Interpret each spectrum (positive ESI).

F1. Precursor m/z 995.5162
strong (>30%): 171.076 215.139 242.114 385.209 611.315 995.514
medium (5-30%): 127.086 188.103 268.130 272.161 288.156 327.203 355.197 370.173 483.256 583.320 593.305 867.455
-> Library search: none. No formula scored well. Low-mass fragments fit 171.076 C7H11N2O3+. Elutes at 189 s.

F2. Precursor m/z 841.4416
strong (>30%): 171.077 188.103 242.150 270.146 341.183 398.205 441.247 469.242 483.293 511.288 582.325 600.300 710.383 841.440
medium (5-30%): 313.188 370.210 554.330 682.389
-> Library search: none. No formula scored well. Low-mass fragments fit 171.077 C7H11N2O3+. Elutes at 191 s.

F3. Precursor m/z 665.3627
strong (>30%): 127.087 155.081 173.092 [C7H13N2O3+] 183.149 [C10H19N2O+] 383.229 465.282 493.277 [C23H37N6O6+ (loss of C7H12N2O3)] 550.298 [C25H40N7O7+ (loss of C5H9NO2)] 665.360 [C30H49N8O9+ (precursor)]
medium (5-30%): 195.149 [C11H19N2O+] 211.144 [C11H19N2O2+] 226.119 [C10H16N3O3+] 268.166 [C13H22N3O3+] 283.141 325.188 351.203 380.194 [C17H26N5O5+] 440.251 [C20H34N5O6+]
-> C30H49N8O9+; most likely C30H48N8O9 as [M+H]+. No structure assigned. Confidence 0.77. Elutes at 194 s.

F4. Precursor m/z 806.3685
strong (>30%): 171.076 [C7H11N2O3+] 242.114 [C10H16N3O4+] 357.140 602.277
medium (5-30%): 143.081 [C6H11N2O2+] 177.102 [C10H13N2O+] 188.103 [C7H14N3O3+] 272.124 [C11H18N3O5+] 311.135 414.162 418.209 446.204 467.225 485.234 513.229 584.266 717.317 806.371 [C35H52N9O13+ (precursor)]
-> C35H52N9O13+; most likely C35H51N9O13 as [M+H]+. No structure assigned. A better scan would help confirm this. Confidence 0.73. Elutes at 196 s.
Ranked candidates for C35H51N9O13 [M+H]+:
0.10 CC(NC(=O)C(NC(=O)CNC(=O)C(CC(=O)O)NC(=O)C(C)NC(=O)CNC(=O)C1CC(O)CN1C(=O)C(Cc1ccccc1)NC(=O)CN)C(C)C)C(=O)O (in silico)
0.90 not listed

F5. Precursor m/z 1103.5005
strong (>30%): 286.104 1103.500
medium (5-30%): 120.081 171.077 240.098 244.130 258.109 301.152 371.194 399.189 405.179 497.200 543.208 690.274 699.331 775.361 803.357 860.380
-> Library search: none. No formula scored well. Low-mass fragments fit 171.077 C7H11N2O3+, 120.081 C8H10N+. Commonly read as 120.081 (phenylalanine immonium), though other structures fit. Elutes at 192 s.

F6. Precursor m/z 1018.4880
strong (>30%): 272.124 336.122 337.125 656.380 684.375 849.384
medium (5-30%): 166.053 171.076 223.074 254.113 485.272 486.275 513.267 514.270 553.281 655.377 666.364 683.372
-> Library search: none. No formula scored well. Low-mass fragments fit 171.076 C7H11N2O3+. Elutes at 195 s.

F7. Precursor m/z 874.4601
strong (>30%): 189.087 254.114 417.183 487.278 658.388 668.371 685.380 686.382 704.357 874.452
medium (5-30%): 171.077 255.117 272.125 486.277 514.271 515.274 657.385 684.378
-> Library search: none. No formula scored well. Low-mass fragments fit 171.077 C7H11N2O3+. Elutes at 196 s.

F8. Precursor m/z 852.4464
strong (>30%): 171.077 [C7H11N2O3+] 183.149 [C10H19N2O+] 245.114 353.219 381.215 438.236 682.341 852.445 [C38H62N9O13+ (precursor)]
medium (5-30%): 132.065 [C5H10NO3+] 143.081 [C6H11N2O2+] 268.130 302.136 410.241 512.272 523.323 551.317 580.346 608.341
-> C38H62N9O13+; most likely C38H61N9O13 as [M+H]+. No structure assigned. Confidence 0.79. Elutes at 196 s.

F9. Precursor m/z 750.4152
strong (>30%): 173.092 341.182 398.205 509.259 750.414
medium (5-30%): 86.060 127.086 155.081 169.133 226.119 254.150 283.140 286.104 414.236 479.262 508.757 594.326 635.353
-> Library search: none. No formula scored well. Low-mass fragments fit 173.092 C7H13N2O3+, 86.060 C4H8NO+. Elutes at 190 s.

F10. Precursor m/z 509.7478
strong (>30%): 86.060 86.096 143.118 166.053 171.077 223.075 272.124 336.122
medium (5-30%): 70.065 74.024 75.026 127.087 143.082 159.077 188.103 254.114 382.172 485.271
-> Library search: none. No formula scored well. Low-mass fragments fit 171.077 C7H11N2O3+, 159.077 C6H11N2O3+, 143.118 C7H15N2O+, 143.082 C6H11N2O2+, 86.096 C5H12N+, 86.060 C4H8NO+, 74.024 C2H4NO2+, 70.065 C4H8N+. Commonly read as 86.096 (leucine or isoleucine immonium), though other structures fit. Elutes at 195 s.

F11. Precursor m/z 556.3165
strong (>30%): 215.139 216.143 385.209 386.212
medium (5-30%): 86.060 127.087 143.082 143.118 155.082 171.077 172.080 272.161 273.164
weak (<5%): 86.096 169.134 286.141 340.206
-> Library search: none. No formula scored well. Low-mass fragments fit 171.077 C7H11N2O3+, 143.118 C7H15N2O+, 143.082 C6H11N2O2+, 86.060 C4H8NO+. Elutes at 189 s.

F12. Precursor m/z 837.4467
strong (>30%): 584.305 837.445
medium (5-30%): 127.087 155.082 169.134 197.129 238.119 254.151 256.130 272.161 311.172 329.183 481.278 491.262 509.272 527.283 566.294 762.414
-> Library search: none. No formula scored well. Mass differences fit C2H5NO2 to 762.414. Low-mass fragments fit 169.134 C9H17N2O+. Elutes at 188 s.

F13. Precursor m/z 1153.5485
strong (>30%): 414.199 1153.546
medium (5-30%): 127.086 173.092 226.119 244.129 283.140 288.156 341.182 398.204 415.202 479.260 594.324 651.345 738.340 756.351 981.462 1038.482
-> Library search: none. No formula scored well. Low-mass fragments fit 173.092 C7H13N2O3+. Elutes at 193 s.

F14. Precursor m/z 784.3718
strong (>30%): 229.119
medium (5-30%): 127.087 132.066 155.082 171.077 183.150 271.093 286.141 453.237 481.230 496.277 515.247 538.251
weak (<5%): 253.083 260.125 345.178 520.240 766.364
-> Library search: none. No formula scored well. Low-mass fragments fit 171.077 C7H11N2O3+, 132.066 C5H10NO3+. Elutes at 189 s.

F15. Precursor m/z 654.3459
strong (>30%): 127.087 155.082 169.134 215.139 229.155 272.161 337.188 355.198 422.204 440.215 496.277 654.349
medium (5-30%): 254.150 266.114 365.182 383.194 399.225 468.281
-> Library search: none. Ranked ion formulas (unconfirmed): C29H48N7O10+ 0.16. Low-mass fragments fit 169.134 C9H17N2O+. Elutes at 193 s.

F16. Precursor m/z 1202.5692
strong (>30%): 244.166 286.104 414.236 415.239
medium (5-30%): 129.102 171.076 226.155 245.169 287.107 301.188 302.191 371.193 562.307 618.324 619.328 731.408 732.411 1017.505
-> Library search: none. No formula scored well. Low-mass fragments fit 171.076 C7H11N2O3+. Elutes at 189 s.

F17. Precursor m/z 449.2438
strong (>30%): 70.065 [C4H8N+] 86.060 [C4H8NO+] 86.097 [C5H12N+] 143.082 [C6H11N2O2+] 143.118 [C7H15N2O+] 171.077 [C7H11N2O3+]
medium (5-30%): 68.050 [C4H6N+] 71.069 116.071 [C5H10NO2+] 127.087 128.090 155.082 197.104 [C8H13N4O2+] 232.141 244.130 [C10H18N3O4+] 245.133 329.194 [C15H27N3O5+•] 364.191 [C15H30N3O5S+ (loss of C4H7NO)]
-> Ion formula probably C19H37N4O6S+. This ion alone may not settle the call. Confidence 0.60. Elutes at 188 s.

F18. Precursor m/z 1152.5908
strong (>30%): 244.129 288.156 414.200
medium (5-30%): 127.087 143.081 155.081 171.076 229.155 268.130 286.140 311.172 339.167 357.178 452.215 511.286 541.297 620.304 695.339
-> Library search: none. No formula scored well. Low-mass fragments fit 171.076 C7H11N2O3+, 143.081 C6H11N2O2+. Elutes at 194 s.

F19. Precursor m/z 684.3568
strong (>30%): 229.155 [C11H21N2O3+] 230.158 399.224 400.227
medium (5-30%): 86.060 [C4H8NO+] 127.087 143.081 [C6H11N2O2+] 155.081 171.077 [C7H11N2O3+] 183.149 [C10H19N2O+] 286.141 286.177 287.180 [C22H23+] 457.210
weak (<5%): 86.096 [C5H12N+] 157.097 [C7H13N2O2+] 172.080 354.221 [C26H28N+]
-> C30H50N7O11+; most likely C30H49N7O11 as [M+H]+. No structure assigned. Confidence 0.87. Elutes at 193 s.

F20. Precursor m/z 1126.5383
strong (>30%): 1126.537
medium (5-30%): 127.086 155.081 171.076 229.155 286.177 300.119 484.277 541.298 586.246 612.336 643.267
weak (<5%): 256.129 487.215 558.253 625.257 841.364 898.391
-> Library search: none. No formula scored well. Low-mass fragments fit 171.076 C7H11N2O3+. Elutes at 196 s.

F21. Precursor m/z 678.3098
strong (>30%): 86.060 [C4H8NO+] 120.081 [C8H10N+] 171.077 [C7H11N2O3+] 233.129 [C13H17N2O2+] 242.114 [C10H16N3O4+] 261.124 [C14H17N2O3+] 318.144 [C16H20N3O4+] 357.141 361.185 389.183 [C19H25N4O5+] 504.208 [C23H30N5O8+ (loss of C7H14N2O3)] 531.240 [C21H35N6O10+ (loss of C9H9NO)] 678.308 [C30H44N7O11+ (precursor)]
medium (5-30%): 143.081 [C6H11N2O2+] 214.119 [C9H16N3O3+] 290.135 414.162 [C16H24N5O8+] 513.229 [C21H33N6O9+ (loss of C9H11NO2)]
-> C30H44N7O11+; most likely C30H43N7O11 as [M+H]+. No structure assigned. Likely class: Polypeptides. Confidence 0.89. Elutes at 191 s.

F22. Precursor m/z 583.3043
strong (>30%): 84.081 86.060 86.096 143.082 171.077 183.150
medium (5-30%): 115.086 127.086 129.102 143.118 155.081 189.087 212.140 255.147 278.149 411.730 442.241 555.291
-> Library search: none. No formula scored well. Low-mass fragments fit 171.077 C7H11N2O3+, 143.118 C7H15N2O+, 143.082 C6H11N2O2+, 129.102 C6H13N2O+, 115.086 C5H11N2O+, 86.096 C5H12N+, 86.060 C4H8NO+, 84.081 C5H10N+. Commonly read as 86.096 (leucine or isoleucine immonium), 84.081 (lysine or pipecolate immonium), though other structures fit. Elutes at 195 s.

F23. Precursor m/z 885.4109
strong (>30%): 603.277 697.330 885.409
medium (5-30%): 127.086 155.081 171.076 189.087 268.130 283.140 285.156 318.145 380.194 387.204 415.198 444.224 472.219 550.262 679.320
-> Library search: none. No formula scored well. Low-mass fragments fit 171.076 C7H11N2O3+. Elutes at 189 s.

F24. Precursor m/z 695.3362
strong (>30%): 244.129 [C10H18N3O4+] 414.199
medium (5-30%): 86.060 [C4H8NO+] 86.096 [C5H12N+] 127.087 141.102 [C7H13N2O+] 143.082 [C6H11N2O2+] 155.082 169.097 [C8H13N2O2+] 171.077 [C7H11N2O3+] 187.108 [C8H15N2O3+] 268.130 301.151 311.172 339.167 395.194 452.214
weak (<5%): 226.119 [C10H16N3O3+]
-> C30H47N8O11+; most likely C30H46N8O11 as [M+H]+. No structure assigned. Likely class: Polypeptides. Confidence 0.87. Elutes at 194 s.

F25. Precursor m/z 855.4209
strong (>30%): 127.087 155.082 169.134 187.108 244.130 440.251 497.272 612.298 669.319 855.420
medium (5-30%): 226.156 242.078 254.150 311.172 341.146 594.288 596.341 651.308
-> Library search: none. No formula scored well. Low-mass fragments fit 169.134 C9H17N2O+. Elutes at 190 s.

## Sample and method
Source: Burkholderia
Instrument: Orbitrap ID-X
Run details: extract: XAD resin; medium: 2S4G; method: Orbitrap ID-X LC-MS/MS
Project: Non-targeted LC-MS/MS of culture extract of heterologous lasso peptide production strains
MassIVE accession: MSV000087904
